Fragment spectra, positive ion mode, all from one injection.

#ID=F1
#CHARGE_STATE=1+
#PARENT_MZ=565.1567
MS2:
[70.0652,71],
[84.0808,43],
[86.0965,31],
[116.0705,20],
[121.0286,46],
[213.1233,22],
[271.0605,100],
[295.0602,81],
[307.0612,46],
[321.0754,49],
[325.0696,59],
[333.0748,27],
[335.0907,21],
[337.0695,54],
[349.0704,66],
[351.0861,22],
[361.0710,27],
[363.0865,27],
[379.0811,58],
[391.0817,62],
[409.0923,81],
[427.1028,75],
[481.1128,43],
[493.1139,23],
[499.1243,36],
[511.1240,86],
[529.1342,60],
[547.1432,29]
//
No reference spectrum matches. Candidate ion formulas, none certain: C27H25N4O10+, score 0.11. Neutral losses: 2 H2O to 529.1342, 3 H2O to 511.1240. Fragments with one fitting formula: 116.0705 C5H10NO2+, 86.0965 C5H12N+, 84.0808 C5H10N+, 70.0652 C4H8N+. Often a marker: 86.0965 (leucine or isoleucine immonium), 84.0808 (lysine or pipecolate immonium), 70.0652 (proline immonium); isomers are possible. tR 237 s.

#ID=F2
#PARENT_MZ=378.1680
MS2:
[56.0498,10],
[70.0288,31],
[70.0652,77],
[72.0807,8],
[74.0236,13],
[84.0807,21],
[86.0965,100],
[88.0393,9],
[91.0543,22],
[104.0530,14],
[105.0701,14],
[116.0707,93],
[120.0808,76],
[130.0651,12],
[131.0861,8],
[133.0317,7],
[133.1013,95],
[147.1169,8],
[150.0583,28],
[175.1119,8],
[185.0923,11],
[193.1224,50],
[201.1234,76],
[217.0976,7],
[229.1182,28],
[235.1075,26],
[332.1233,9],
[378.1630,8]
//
[M+H]+ of C18H23N3O6; a weak lead is Asp-Phe-Pro, NC(CC(=O)O)C(=O)NC(Cc1ccccc1)C(=O)N1CCCC1C(=O)O or something close to it. tR 228 s.
Peaks: 56.0498 C3H6N+; 70.0288 C3H4NO+; 70.0652 C4H8N+; 72.0807 C4H10N+; 74.0236 C2H4NO2+; 84.0807 C5H10N+; 86.0965 C5H12N+; 88.0393 C3H6NO2+; 91.0543 C7H7+; 105.0701 C8H9+; 116.0707 C5H10NO2+; 120.0808 C8H10N+; 130.0651 C9H8N+; 131.0861 C10H11+; 133.1013 C10H13+; 147.1169 C11H15+; 175.1119 C12H15O+; 185.0923 C8H13N2O3+; 193.1224 C12H17O2+; 201.1234 C9H17N2O3+; 217.0976 C12H13N2O2+; 229.1182 C10H17N2O4+; 235.1075 C12H15N2O3+; 332.1233 C16H18N3O5+ loss of C2H6O; 378.1630 C18H24N3O6+ (precursor)
Structure candidates for C18H23N3O6 [M+H]+, most likely first: Asp-Phe-Pro, NC(CC(=O)O)C(=O)NC(Cc1ccccc1)C(=O)N1CCCC1C(=O)O: 0.68; other: 0.32

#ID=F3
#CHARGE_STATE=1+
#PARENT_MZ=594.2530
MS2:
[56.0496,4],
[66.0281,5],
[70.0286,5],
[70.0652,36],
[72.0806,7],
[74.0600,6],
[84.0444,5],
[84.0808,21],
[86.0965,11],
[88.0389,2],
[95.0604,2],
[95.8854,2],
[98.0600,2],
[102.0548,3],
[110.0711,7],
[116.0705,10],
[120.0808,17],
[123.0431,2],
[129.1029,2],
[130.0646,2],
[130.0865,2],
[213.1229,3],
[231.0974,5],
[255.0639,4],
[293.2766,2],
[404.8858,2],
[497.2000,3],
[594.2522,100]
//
Ion formula probably C25H41KN5O9+. Another ion of the same compound would help confirm this. tR 225 s.
Peaks: 56.0496 C3H6N+; 70.0286 C3H4NO+; 70.0652 C4H8N+; 72.0806 C4H10N+; 74.0600 C3H8NO+; 84.0444 C4H6NO+; 84.0808 C5H10N+; 86.0965 C5H12N+; 88.0389 C3H6NO2+; 95.0604 C5H7N2+; 98.0600 C5H8NO+; 102.0548 C4H8NO2+; 110.0711 C5H8N3+; 116.0705 C5H10NO2+; 120.0808 C8H10N+; 129.1029 C6H13N2O+; 130.0646 C9H8N+; 130.0865 C6H12NO2+; 213.1229 C10H17N2O3+; 231.0974 C9H15N2O5+; 497.2000 C20H34KN4O8+ loss of C5H7NO; 594.2522 C25H41KN5O9+ (precursor)

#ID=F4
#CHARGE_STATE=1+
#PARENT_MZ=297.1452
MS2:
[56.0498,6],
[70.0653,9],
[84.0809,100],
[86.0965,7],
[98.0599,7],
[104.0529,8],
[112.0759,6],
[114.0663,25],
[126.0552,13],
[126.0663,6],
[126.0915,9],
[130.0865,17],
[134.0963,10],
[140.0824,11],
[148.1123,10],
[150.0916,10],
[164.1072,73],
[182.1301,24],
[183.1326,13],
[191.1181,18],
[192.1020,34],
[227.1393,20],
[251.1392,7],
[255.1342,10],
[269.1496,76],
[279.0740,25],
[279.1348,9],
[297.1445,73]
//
Ion formula probably C14H21N2O5+. tR 223 s.
Peaks: 56.0498 C3H6N+; 70.0653 C4H8N+; 84.0809 C5H10N+; 86.0965 C5H12N+; 98.0599 C5H8NO+; 112.0759 C6H10NO+; 126.0552 C6H8NO2+; 126.0915 C7H12NO+; 130.0865 C6H12NO2+; 134.0963 C9H12N+; 148.1123 C10H14N+; 150.0916 C9H12NO+; 164.1072 C10H14NO+; 191.1181 C11H15N2O+; 192.1020 C11H14NO2+; 227.1393 C11H19N2O3+ loss of C3H2O2; 251.1392 C13H19N2O3+ loss of CH2O2; 255.1342 C12H19N2O4+ loss of C2H2O; 269.1496 C13H21N2O4+ loss of CO; 279.1348 C14H19N2O4+ loss of H2O; 297.1445 C14H21N2O5+ (precursor)

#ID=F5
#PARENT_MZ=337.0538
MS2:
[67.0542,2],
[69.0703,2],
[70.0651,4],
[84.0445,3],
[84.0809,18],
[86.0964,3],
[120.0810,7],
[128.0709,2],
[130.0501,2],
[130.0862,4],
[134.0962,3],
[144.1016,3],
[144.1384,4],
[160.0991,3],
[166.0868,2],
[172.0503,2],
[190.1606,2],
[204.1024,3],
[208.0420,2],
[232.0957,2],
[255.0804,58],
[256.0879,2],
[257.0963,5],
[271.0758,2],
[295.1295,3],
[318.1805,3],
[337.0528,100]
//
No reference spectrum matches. No confident formula. Fragments with one fitting formula: 130.0862 C6H12NO2+, 120.0810 C8H10N+, 86.0964 C5H12N+, 84.0809 C5H10N+, 84.0445 C4H6NO+, 70.0651 C4H8N+. Often a marker: 84.0809 (lysine or pipecolate immonium); isomers are possible. tR 235 s.

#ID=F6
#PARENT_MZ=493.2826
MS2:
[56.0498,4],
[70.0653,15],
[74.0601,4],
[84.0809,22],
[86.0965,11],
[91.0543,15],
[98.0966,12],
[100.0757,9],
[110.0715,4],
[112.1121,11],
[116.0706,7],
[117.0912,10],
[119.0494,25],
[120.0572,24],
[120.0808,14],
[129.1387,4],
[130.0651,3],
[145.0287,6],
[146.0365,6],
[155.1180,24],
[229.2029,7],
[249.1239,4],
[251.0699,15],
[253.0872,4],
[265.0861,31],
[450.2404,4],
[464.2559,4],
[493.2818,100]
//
Likely formula C28H36N4O4 ([M+H]+, ion C28H37N4O4+). tR 233 s.
Peaks: 56.0498 C3H6N+; 70.0653 C4H8N+; 74.0601 C3H8NO+; 84.0809 C5H10N+; 86.0965 C5H12N+; 91.0543 C7H7+; 98.0966 C6H12N+; 100.0757 C5H10NO+; 110.0715 C5H8N3+; 112.1121 C7H14N+; 116.0706 C5H10NO2+; 117.0912 C6H13O2+; 119.0494 C8H7O+; 120.0572 C8H8O+•; 120.0808 C8H10N+; 129.1387 C7H17N2+; 130.0651 C9H8N+; 145.0287 C9H5O2+; 146.0365 C9H6O2+•; 155.1180 C8H15N2O+; 229.2029 C11H25N4O+; 249.1239 C13H17N2O3+; 251.0699 C16H11O3+; 265.0861 C17H13O3+; 450.2404 C26H32N3O4+ loss of C2H5N; 464.2559 C27H34N3O4+ loss of CH3N; 493.2818 C28H37N4O4+ (precursor)
Structure candidates for C28H36N4O4 [M+H]+, most likely first: O=C1C2c3cc(ccc3OC2c2ccc(O)cc2)C2CC(O)=NCCCN1CCCCNCCCN2: 0.24; O=C1CC2NCCCNCCCCN(CCCN1)C(=O)C=Cc1ccc(O)c(c1)Oc1ccc2cc1: 0.20; O=C1CC2NCCCNCCCCN(CCCN1)C(=O)C1c3c(cccc32)OC1c1ccc(O)cc1: 0.06; O=C1CC2NCCCCNCCCN(CCCN1)C(=O)C1c3cc2ccc3OC1c1ccc(O)cc1: 0.03; other: 0.47

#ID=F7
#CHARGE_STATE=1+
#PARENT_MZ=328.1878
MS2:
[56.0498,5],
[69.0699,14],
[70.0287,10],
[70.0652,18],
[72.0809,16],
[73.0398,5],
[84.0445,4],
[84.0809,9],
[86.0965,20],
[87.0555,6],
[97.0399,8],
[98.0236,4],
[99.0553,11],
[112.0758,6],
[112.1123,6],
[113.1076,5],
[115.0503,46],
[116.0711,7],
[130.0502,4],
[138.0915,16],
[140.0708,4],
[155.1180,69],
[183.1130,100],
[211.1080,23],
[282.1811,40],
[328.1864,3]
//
Ion formula probably C15H26N3O5+. tR 239 s.
Peaks: 56.0498 C3H6N+; 69.0699 C5H9+; 70.0287 C3H4NO+; 70.0652 C4H8N+; 72.0809 C4H10N+; 73.0398 C2H5N2O+; 84.0445 C4H6NO+; 84.0809 C5H10N+; 86.0965 C5H12N+; 87.0555 C3H7N2O+; 97.0399 C4H5N2O+; 98.0236 C4H4NO2+; 99.0553 C4H7N2O+; 112.0758 C6H10NO+; 112.1123 C7H14N+; 113.1076 C6H13N2+; 115.0503 C4H7N2O2+; 116.0711 C5H10NO2+; 138.0915 C8H12NO+; 155.1180 C8H15N2O+; 183.1130 C9H15N2O2+; 211.1080 C10H15N2O3+; 282.1811 C14H24N3O3+ loss of CH2O2; 328.1864 C15H26N3O5+ (precursor)

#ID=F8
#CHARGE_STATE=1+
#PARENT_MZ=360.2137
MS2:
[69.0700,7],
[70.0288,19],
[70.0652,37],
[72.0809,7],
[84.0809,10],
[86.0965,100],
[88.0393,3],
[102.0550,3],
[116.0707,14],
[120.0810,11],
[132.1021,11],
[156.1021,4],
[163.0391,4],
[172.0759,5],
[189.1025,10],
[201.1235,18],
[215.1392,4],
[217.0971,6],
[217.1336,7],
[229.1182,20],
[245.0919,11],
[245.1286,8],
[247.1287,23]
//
[M+H]+ of C16H29N3O6; a weak lead is Leu-Asp-Ile, CCC(C)C(NC(=O)C(CC(=O)O)NC(=O)C(N)CC(C)C)C(=O)O or something close to it. tR 224 s.
Peaks: 69.0700 C5H9+; 70.0288 C3H4NO+; 70.0652 C4H8N+; 72.0809 C4H10N+; 84.0809 C5H10N+; 86.0965 C5H12N+; 116.0707 C5H10NO2+; 120.0810 C8H10N+; 132.1021 C6H14NO2+; 172.0759 C11H10NO+; 189.1025 C11H13N2O+; 201.1235 C9H17N2O3+; 217.1336 C13H17N2O+; 229.1182 C10H17N2O4+; 245.1286 C14H17N2O2+; 247.1287 C10H19N2O5+
Structure candidates for C16H29N3O6 [M+H]+, most likely first: Ile-Asp-Ile, CCC(C)C(N)C(=O)NC(CC(=O)O)C(=O)NC(C(=O)O)C(C)CC: 0.13; Leu-Asp-Ile, CCC(C)C(NC(=O)C(CC(=O)O)NC(=O)C(N)CC(C)C)C(=O)O: 0.08; Ile-Asp-Leu, CCC(C)C(N)C(=O)NC(CC(=O)O)C(=O)NC(CC(C)C)C(=O)O: 0.06; Leu-Asp-Leu, CC(C)CC(N)C(=O)NC(CC(=O)O)C(=O)NC(CC(C)C)C(=O)O: 0.06; other: 0.67

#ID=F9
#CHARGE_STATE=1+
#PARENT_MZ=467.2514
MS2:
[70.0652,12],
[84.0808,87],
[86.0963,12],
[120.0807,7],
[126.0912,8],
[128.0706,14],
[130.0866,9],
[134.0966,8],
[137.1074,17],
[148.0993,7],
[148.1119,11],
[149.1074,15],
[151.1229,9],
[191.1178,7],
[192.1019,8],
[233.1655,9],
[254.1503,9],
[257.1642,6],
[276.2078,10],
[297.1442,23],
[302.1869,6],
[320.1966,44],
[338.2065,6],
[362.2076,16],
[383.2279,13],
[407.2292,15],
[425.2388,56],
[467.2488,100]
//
Ion formula probably C22H35N4O7+. This scan alone may not settle the call. tR 245 s.
Peaks: 70.0652 C4H8N+; 84.0808 C5H10N+; 86.0963 C5H12N+; 120.0807 C8H10N+; 126.0912 C7H12NO+; 128.0706 C6H10NO2+; 130.0866 C6H12NO2+; 134.0966 C9H12N+; 137.1074 C8H13N2+; 148.1119 C10H14N+; 149.1074 C9H13N2+; 151.1229 C9H15N2+; 191.1178 C11H15N2O+; 192.1019 C11H14NO2+; 233.1655 C14H21N2O+; 254.1503 C12H20N3O3+; 257.1642 C16H21N2O+; 276.2078 C16H26N3O+; 297.1442 C14H21N2O5+; 302.1869 C17H24N3O2+; 320.1966 C17H26N3O3+; 338.2065 C17H28N3O4+; 362.2076 C19H28N3O4+; 383.2279 C18H31N4O5+ loss of C4H4O2; 407.2292 C20H31N4O5+ loss of C2H4O2; 425.2388 C20H33N4O6+ loss of C2H2O; 467.2488 C22H35N4O7+ (precursor)

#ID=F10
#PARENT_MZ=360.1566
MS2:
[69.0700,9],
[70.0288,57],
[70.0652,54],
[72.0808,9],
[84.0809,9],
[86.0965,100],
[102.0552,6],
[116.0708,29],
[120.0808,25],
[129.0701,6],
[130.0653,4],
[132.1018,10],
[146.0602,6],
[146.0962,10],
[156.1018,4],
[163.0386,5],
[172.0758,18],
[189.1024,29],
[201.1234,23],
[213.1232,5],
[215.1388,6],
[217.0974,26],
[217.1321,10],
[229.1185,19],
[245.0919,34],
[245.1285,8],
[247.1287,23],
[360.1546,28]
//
Ion formula probably C18H22N3O5+. Another ion of the same compound would help confirm this. tR 225 s.
Peaks: 69.0700 C5H9+; 70.0288 C3H4NO+; 70.0652 C4H8N+; 72.0808 C4H10N+; 84.0809 C5H10N+; 86.0965 C5H12N+; 102.0552 C4H8NO2+; 116.0708 C5H10NO2+; 120.0808 C8H10N+; 129.0701 C10H9+; 132.1018 C6H14NO2+; 146.0602 C9H8NO+; 146.0962 C10H12N+; 163.0386 C9H7O3+; 172.0758 C11H10NO+; 189.1024 C11H13N2O+; 201.1234 C9H17N2O3+; 213.1232 C10H17N2O3+; 217.0974 C12H13N2O2+; 229.1185 C10H17N2O4+; 245.0919 C13H13N2O3+; 245.1285 C14H17N2O2+; 360.1546 C18H22N3O5+ (precursor)

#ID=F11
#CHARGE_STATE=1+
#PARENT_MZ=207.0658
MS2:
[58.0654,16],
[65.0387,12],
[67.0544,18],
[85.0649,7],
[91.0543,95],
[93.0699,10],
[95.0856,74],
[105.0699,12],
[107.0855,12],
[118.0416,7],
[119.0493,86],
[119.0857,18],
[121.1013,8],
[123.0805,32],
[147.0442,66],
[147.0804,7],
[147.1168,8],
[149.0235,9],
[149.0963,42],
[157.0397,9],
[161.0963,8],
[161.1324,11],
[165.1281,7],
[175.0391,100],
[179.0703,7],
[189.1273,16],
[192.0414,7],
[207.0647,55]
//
[M+H-H2O]+ of C11H12O5, probably Sinapic acid, COc1cc(C=CC(=O)O)cc(OC)c1O. tR 231 s.
Peaks: 65.0387 C5H5+; 67.0544 C5H7+; 91.0543 C7H7+ benzyl/tropylium; 93.0699 C7H9+; 105.0699 C8H9+; 107.0855 C8H11+ loss of C3O4; 119.0493 C8H7O+ loss of C3H4O3; 119.0857 C9H11+ loss of C2O4; 123.0805 C8H11O+ loss of C3O3; 147.0442 C9H7O2+ coumaroyl acylium; 149.0235 C8H5O3+ loss of C3H6O; 175.0391 C10H7O3+ loss of CH4O; 179.0703 C10H11O3+ loss of CO; 207.0647 C11H11O4+ (precursor)
Structure candidates for C11H12O5 [M+H-H2O]+, most likely first: Sinapic acid, COc1cc(C=CC(=O)O)cc(OC)c1O: 0.79; other: 0.21

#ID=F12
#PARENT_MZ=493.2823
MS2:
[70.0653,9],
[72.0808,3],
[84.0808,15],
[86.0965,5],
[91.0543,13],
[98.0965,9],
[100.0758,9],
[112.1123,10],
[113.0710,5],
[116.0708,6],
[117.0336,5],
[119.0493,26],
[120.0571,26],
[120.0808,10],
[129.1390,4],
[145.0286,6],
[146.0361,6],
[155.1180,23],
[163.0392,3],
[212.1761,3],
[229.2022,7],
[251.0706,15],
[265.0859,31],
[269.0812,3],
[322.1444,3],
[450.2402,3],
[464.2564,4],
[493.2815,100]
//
Likely formula C28H36N4O4 ([M+H]+, ion C28H37N4O4+). tR 230 s.
Peaks: 70.0653 C4H8N+; 72.0808 C4H10N+; 84.0808 C5H10N+; 86.0965 C5H12N+; 91.0543 C7H7+; 98.0965 C6H12N+; 100.0758 C5H10NO+; 112.1123 C7H14N+; 113.0710 C5H9N2O+; 116.0708 C5H10NO2+; 117.0336 C8H5O+; 119.0493 C8H7O+; 120.0571 C8H8O+•; 120.0808 C8H10N+; 129.1390 C7H17N2+; 145.0286 C9H5O2+; 146.0361 C9H6O2+•; 155.1180 C8H15N2O+; 163.0392 C9H7O3+; 212.1761 C11H22N3O+; 229.2022 C11H25N4O+; 251.0706 C16H11O3+; 265.0859 C17H13O3+; 269.0812 C16H13O4+; 322.1444 C20H20NO3+; 450.2402 C26H32N3O4+ loss of C2H5N; 464.2564 C27H34N3O4+ loss of CH3N; 493.2815 C28H37N4O4+ (precursor)
Structure candidates for C28H36N4O4 [M+H]+, most likely first: O=C1C2c3cc(ccc3OC2c2ccc(O)cc2)C2CC(O)=NCCCN1CCCCNCCCN2: 0.24; O=C1CC2NCCCNCCCCN(CCCN1)C(=O)C=Cc1ccc(O)c(c1)Oc1ccc2cc1: 0.20; O=C1CC2NCCCNCCCCN(CCCN1)C(=O)C1c3c(cccc32)OC1c1ccc(O)cc1: 0.06; O=C1CC2NCCCCNCCCN(CCCN1)C(=O)C1c3cc2ccc3OC1c1ccc(O)cc1: 0.03; other: 0.47

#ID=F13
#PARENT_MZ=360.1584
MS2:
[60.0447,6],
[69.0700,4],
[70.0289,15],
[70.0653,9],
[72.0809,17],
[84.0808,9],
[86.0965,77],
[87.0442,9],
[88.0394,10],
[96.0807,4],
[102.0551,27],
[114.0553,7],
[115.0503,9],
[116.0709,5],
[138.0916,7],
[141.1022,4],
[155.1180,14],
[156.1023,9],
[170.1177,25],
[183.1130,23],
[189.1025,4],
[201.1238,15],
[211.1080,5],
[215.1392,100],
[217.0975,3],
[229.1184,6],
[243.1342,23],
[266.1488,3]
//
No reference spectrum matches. No confident formula. Fragments with one fitting formula: 170.1177 C9H16NO2+, 156.1023 C8H14NO2+, 155.1180 C8H15N2O+, 138.0916 C8H12NO+, 116.0709 C5H10NO2+, 115.0503 C4H7N2O2+, 114.0553 C5H8NO2+, 102.0551 C4H8NO2+, 88.0394 C3H6NO2+, 87.0442 C4H7O2+, 86.0965 C5H12N+, 84.0808 C5H10N+, 72.0809 C4H10N+, 70.0653 C4H8N+, 70.0289 C3H4NO+, 60.0447 C2H6NO+. Often a marker: 86.0965 (leucine or isoleucine immonium); isomers are possible. tR 236 s.

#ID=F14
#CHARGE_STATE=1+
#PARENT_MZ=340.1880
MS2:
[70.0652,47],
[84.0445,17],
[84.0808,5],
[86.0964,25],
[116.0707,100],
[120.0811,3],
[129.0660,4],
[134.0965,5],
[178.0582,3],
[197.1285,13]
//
[M+H]+ of C16H25N3O5; a weak lead is CCC(C)C(NC(=O)C1CCC(=O)N1)C(=O)N1CCCC1C(=O)O or something close to it. tR 245 s.
Peaks: 70.0652 C4H8N+; 84.0445 C4H6NO+; 84.0808 C5H10N+; 86.0964 C5H12N+; 116.0707 C5H10NO2+; 129.0660 C5H9N2O2+; 134.0965 C9H12N+; 197.1285 C10H17N2O2+
Structure candidates for C16H25N3O5 [M+H]+, most likely first: CCC(C)C(NC(=O)C1CCC(=O)N1)C(=O)N1CCCC1C(=O)O: 0.59; CC(C)CC(NC(=O)C1CCC(=O)N1)C(=O)N1CCCC1C(=O)O: 0.11; other: 0.30

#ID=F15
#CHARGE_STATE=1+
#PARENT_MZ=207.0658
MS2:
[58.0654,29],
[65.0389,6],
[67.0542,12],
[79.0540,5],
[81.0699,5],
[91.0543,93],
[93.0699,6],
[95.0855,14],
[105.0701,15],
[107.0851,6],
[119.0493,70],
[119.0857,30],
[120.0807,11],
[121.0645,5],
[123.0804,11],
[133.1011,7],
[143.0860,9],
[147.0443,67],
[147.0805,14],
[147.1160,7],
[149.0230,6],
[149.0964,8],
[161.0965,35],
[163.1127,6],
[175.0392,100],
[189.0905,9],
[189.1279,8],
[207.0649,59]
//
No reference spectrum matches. No confident formula. Neutral losses: CH4O to 175.0392, C2H4O2 to 147.0443. Fragments with one fitting formula: 119.0857 C9H11+, 105.0701 C8H9+, 93.0699 C7H9+, 91.0543 C7H7+, 81.0699 C6H9+, 79.0540 C6H7+, 67.0542 C5H7+, 65.0389 C5H5+, 58.0654 C3H8N+. Often a marker: 91.0543 (benzyl or tropylium); isomers are possible. tR 244 s.

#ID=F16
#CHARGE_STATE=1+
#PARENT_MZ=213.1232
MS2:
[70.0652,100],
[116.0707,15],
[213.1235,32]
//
[M+H]+ of C10H16N2O3; a weak lead is Pro-Pro, O=C(O)C1CCCN1C(=O)C1CCCN1 or something close to it. tR 231 s.
Peaks: 70.0652 C4H8N+; 116.0707 C5H10NO2+ loss of C5H7NO; 213.1235 C10H17N2O3+ (precursor)
Structure candidates for C10H16N2O3 [M+H]+, most likely first: Pro-Pro, O=C(O)C1CCCN1C(=O)C1CCCN1: 0.58; other: 0.42

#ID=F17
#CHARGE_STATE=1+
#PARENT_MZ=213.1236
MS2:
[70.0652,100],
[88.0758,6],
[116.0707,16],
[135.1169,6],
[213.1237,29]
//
[M+H]+ of C10H16N2O3; a weak lead is Pro-Pro, O=C(O)C1CCCN1C(=O)C1CCCN1 or something close to it. Class: Carboxylic acids and derivatives. tR 236 s.
Peaks: 70.0652 C4H8N+; 88.0758 C4H10NO+; 116.0707 C5H10NO2+ loss of C5H7NO; 213.1237 C10H17N2O3+ (precursor)
Structure candidates for C10H16N2O3 [M+H]+, most likely first: Pro-Pro, O=C(O)C1CCCN1C(=O)C1CCCN1: 0.57; other: 0.43

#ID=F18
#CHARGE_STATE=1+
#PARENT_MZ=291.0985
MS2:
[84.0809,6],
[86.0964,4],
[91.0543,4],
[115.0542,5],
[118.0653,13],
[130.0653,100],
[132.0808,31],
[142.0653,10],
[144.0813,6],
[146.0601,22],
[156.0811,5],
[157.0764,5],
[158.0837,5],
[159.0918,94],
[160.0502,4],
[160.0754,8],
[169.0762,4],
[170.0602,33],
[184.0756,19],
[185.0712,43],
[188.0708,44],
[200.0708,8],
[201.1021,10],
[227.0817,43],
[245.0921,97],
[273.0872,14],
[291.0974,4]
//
Tentatively Malonyltryptophan, O=C(O)CC(=O)NC(Cc1c[nH]c2ccccc12)C(=O)O (C14H14N2O5, [M+H]+). Class: Carboxylic acids and derivatives. tR 242 s.
Peaks: 84.0809 C5H10N+; 115.0542 C9H7+; 118.0653 C8H8N+; 130.0653 C9H8N+; 132.0808 C9H10N+; 142.0653 C10H8N+; 144.0813 C10H10N+; 146.0601 C9H8NO+; 156.0811 C11H10N+; 157.0764 C10H9N2+; 159.0918 C10H11N2+; 160.0754 C10H10NO+; 170.0602 C11H8NO+; 184.0756 C12H10NO+; 185.0712 C11H9N2O+; 188.0708 C11H10NO2+; 200.0708 C12H10NO2+ loss of C2H5NO3; 201.1021 C12H13N2O+ loss of C2H2O4; 227.0817 C13H11N2O2+ loss of CH2O2 + H2O; 245.0921 C13H13N2O3+ loss of CH2O2; 273.0872 C14H13N2O4+ loss of H2O; 291.0974 C14H15N2O5+ (precursor)
Structure candidates for C14H14N2O5 [M+H]+, most likely first: Malonyltryptophan, O=C(O)CC(=O)NC(Cc1c[nH]c2ccccc12)C(=O)O: 0.68; other: 0.32

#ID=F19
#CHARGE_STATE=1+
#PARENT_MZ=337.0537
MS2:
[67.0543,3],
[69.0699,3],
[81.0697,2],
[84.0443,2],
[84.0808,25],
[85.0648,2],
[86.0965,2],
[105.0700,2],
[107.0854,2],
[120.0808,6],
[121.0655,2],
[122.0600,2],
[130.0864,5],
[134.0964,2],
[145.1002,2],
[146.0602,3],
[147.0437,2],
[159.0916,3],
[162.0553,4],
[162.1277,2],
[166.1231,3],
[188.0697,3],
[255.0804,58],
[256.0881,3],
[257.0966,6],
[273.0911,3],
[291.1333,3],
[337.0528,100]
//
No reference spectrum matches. No confident formula. Neutral losses: SO3 to 257.0966. Fragments with one fitting formula: 130.0864 C6H12NO2+, 120.0808 C8H10N+, 84.0808 C5H10N+, 69.0699 C5H9+, 67.0543 C5H7+. Often a marker: 84.0808 (lysine or pipecolate immonium); isomers are possible. tR 243 s.

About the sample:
Organism or sample type: Mus musculus
Instrument: Q Exactive
Study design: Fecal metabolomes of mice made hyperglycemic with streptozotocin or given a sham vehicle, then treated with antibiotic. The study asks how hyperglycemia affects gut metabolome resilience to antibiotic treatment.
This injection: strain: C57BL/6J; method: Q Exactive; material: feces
Data set: Hyperglycemic Gut Antibiotic Resilience
Keywords: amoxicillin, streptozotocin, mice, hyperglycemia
